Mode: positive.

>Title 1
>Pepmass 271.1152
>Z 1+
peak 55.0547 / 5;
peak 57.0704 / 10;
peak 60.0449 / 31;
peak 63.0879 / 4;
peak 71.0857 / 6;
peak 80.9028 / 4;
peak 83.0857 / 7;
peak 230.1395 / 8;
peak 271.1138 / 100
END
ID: Likely inorganic or metal-containing ion. A better scan would help confirm this. Retention 5.9 min.

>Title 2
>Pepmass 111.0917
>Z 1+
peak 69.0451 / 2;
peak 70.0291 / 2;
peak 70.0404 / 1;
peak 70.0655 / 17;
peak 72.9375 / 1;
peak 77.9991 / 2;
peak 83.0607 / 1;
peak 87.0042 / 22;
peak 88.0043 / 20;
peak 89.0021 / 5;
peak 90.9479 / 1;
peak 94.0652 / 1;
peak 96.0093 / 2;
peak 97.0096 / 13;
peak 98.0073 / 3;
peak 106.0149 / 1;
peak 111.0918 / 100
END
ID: Ion formula C6H11N2+; adduct and structure open. A better scan would help confirm this. Retention 5.9 min.

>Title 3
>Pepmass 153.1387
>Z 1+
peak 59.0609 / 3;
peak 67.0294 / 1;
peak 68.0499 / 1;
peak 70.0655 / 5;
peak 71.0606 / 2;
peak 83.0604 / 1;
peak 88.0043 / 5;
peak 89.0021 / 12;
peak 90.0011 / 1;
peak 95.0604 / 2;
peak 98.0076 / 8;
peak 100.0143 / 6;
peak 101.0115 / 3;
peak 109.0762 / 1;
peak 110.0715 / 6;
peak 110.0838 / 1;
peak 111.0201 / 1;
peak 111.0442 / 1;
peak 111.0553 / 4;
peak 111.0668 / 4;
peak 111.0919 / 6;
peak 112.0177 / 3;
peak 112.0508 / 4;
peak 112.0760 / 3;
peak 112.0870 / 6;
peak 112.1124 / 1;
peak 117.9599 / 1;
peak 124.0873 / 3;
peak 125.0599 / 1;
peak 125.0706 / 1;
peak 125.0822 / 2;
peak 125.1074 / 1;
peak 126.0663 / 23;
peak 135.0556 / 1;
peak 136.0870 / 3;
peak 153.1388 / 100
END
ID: Best ion formula, uncertain: C9H17N2+. A better scan would help confirm this. Retention 5.9 min.

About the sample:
Source given for the study: environmental samples
Instrument: Q Exactive
Preparation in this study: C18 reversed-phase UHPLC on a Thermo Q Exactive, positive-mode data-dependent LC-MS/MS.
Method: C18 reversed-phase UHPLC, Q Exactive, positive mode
Project: EMP 500 Metabolomics
Accession: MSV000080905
